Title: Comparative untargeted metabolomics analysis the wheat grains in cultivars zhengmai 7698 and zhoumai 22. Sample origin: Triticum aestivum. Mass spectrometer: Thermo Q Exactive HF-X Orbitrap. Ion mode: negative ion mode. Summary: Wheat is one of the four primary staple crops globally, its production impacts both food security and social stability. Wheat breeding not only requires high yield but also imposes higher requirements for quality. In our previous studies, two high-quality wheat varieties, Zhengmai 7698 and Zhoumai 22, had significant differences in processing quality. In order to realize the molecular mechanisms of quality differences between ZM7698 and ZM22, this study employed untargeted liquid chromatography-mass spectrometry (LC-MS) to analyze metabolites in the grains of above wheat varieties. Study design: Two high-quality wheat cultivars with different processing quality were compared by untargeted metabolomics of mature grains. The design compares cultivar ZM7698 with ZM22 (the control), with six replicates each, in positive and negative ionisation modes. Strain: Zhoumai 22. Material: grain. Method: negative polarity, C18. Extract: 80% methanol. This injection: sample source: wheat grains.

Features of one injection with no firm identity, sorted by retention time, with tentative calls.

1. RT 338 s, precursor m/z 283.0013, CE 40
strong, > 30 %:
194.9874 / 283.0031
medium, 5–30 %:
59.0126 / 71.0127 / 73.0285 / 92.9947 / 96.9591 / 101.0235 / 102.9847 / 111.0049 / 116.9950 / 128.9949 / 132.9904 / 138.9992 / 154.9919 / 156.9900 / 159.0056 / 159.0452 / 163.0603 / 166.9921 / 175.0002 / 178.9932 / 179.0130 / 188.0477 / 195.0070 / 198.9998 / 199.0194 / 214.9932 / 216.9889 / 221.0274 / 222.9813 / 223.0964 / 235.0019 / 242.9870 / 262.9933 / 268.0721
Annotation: Neutral losses: HF to 262.9933. The spectrum may be mixed.

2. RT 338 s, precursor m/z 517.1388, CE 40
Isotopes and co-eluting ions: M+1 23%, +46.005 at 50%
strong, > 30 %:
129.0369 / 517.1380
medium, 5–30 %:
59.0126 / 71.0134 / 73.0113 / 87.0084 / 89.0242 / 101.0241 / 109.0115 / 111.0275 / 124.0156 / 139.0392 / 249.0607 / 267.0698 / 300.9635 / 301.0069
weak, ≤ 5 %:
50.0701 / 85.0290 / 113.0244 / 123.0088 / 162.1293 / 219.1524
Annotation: No annotation.

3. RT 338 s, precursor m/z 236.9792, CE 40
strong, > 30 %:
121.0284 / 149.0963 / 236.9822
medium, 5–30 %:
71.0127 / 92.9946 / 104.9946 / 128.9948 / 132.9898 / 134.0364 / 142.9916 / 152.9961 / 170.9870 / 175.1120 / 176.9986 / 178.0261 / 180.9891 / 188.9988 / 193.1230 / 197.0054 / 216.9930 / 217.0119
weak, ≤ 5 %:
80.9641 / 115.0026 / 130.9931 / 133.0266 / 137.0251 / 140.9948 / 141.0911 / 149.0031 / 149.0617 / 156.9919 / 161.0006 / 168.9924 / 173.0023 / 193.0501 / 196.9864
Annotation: Not annotated. The spectrum may be mixed.

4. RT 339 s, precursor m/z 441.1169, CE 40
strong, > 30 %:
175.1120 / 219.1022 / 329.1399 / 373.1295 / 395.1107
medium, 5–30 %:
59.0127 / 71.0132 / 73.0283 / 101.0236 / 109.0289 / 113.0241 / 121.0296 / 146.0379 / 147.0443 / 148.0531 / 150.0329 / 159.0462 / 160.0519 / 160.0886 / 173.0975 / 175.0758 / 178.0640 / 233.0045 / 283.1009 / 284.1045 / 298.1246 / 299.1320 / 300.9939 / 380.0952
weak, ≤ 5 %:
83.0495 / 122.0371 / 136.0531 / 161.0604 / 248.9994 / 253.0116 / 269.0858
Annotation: Composition C21H20F3O7-; not identified further. This ion alone may not settle the call. (p = 0.98) The spectrum may be mixed.
Fragment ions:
- 59.0127 C2H3O2-
- 71.0132 C3H3O2-
- 73.0283 C3H5O2-
- 83.0495 C5H7O-
- 101.0236 C4H5O3-
- 109.0289 C6H5O2-
- 147.0443 C9H7O2-
- 160.0519 C10H8O2-•
- 173.0975 C9H14FO2-
- 300.9939 C12H4F3O6- loss of C9H16O

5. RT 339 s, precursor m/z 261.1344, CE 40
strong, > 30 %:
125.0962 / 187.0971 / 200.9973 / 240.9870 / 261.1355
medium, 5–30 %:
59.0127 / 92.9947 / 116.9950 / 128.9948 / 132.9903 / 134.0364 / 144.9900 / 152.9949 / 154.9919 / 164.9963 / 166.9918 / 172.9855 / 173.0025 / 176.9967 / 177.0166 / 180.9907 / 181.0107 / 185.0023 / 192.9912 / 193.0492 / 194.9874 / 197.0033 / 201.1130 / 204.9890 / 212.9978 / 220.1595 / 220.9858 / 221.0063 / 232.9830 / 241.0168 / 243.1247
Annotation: No annotation. The spectrum may be mixed.

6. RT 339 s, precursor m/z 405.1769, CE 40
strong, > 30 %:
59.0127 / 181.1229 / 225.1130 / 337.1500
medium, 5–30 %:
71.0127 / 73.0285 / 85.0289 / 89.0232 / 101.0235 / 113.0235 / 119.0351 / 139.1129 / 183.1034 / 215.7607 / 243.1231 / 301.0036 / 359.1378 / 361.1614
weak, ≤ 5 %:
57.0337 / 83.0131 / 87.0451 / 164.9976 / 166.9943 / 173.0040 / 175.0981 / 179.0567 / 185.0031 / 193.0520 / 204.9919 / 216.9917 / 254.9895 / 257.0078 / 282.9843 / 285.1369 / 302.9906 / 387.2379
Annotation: Neutral losses: C6H12O6 to 225.1130. The spectrum may be mixed.

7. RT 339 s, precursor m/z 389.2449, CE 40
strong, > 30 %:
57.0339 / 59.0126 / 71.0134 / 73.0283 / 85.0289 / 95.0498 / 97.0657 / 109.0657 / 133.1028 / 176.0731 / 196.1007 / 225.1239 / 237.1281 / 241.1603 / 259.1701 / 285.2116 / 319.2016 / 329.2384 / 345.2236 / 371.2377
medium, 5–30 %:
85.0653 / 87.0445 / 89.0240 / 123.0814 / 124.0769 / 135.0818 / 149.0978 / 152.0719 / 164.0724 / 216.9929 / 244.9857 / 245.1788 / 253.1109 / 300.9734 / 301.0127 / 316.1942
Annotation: Unknown. The spectrum may be mixed.

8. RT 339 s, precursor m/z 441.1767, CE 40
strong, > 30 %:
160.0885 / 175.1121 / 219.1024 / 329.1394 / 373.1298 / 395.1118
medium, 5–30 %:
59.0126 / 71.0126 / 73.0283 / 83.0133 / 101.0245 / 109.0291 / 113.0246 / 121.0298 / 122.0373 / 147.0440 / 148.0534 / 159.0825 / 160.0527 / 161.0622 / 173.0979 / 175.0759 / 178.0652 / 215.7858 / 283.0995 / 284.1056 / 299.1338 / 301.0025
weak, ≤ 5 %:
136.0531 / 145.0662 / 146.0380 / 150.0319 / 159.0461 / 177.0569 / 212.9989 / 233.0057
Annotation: No annotation. The spectrum may be mixed.

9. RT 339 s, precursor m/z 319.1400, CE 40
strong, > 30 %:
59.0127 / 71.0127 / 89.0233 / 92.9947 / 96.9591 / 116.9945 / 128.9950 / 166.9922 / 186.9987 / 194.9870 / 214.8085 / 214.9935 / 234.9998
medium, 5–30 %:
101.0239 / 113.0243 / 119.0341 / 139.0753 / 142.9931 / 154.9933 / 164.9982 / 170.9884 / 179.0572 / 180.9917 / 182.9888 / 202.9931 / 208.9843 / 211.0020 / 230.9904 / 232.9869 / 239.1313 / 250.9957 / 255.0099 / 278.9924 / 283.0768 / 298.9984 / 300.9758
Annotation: Composition C14H23O8-; not identified further. Some main peaks are unassigned, so the spectrum may be mixed. The spectrum may be mixed.

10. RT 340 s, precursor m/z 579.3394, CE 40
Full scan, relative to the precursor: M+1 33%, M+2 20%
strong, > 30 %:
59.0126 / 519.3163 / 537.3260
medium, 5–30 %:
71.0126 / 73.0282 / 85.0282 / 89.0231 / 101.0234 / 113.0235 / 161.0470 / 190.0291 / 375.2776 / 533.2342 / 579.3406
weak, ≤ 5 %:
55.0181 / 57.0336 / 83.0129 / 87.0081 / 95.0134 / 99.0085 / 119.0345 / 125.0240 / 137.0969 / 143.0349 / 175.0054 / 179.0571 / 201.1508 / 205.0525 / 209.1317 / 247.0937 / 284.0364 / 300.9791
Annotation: Composition C28H51O12-; not identified further. Class: Fatty Acyls. (p = 0.99).
Fragment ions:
- 59.0126 C2H3O2-
- 71.0126 C3H3O2-
- 73.0282 C3H5O2-
- 85.0282 C4H5O2-
- 89.0231 C3H5O3-
- 95.0134 C5H3O2-
- 101.0234 C4H5O3-
- 113.0235 C5H5O3-
- 119.0345 C4H7O4-
- 537.3260 C26H49O11- loss of C2H2O
- 579.3406 C28H51O12- (precursor)

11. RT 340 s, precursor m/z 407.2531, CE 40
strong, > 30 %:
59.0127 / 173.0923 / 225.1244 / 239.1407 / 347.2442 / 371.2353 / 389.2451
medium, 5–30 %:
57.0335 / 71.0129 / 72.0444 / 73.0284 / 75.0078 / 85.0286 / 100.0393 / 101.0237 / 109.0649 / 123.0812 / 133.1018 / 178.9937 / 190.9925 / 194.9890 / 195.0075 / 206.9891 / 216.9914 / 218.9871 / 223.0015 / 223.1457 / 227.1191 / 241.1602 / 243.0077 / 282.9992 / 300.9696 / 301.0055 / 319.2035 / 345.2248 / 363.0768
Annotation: No annotation. The spectrum may be mixed.

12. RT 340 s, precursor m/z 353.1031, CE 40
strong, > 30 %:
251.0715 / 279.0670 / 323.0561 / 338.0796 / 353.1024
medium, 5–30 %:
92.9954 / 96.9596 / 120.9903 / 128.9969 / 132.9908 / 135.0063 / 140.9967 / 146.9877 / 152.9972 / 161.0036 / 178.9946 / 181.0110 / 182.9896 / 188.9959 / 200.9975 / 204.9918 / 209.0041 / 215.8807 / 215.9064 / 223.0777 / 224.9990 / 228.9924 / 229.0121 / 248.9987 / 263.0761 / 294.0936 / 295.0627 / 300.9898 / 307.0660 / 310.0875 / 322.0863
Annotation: Composition C20H17O6-; not identified further. The spectrum may be mixed.

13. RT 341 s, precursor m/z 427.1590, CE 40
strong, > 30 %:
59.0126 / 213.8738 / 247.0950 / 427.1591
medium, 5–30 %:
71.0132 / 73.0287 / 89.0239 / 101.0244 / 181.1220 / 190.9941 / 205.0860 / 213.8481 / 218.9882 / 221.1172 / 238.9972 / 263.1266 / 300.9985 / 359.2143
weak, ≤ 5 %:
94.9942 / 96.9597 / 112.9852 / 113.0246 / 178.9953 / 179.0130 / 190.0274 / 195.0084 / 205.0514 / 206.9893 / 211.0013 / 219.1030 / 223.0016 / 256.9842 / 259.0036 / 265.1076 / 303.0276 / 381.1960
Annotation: Neutral losses: C6H12O6 to 247.0950. The spectrum may be mixed.

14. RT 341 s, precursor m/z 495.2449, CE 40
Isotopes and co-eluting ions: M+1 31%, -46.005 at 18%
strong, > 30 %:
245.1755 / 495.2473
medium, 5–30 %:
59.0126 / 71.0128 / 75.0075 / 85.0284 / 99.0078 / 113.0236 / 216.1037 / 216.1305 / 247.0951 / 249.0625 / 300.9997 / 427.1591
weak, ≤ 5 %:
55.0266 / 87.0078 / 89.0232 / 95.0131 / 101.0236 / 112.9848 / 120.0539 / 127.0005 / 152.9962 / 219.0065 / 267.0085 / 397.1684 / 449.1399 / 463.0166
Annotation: Unknown.

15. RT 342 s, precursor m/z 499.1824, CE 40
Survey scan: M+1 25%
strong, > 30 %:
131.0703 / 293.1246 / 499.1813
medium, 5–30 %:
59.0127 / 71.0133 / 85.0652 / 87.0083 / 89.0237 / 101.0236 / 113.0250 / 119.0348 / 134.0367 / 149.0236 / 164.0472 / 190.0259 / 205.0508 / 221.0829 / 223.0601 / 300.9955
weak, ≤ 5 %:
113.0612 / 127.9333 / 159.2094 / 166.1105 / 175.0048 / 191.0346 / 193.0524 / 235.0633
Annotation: Best ion formula, uncertain: C23H31O12-. This ion alone may not settle the call.

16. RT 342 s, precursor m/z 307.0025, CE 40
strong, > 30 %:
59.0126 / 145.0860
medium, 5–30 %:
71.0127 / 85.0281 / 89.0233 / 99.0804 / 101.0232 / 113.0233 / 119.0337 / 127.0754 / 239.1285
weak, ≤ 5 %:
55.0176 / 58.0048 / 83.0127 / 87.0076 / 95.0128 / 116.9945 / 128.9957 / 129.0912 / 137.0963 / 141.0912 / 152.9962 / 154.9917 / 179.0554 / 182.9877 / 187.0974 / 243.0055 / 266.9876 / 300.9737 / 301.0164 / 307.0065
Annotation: No confident match or formula. The spectrum may be mixed.
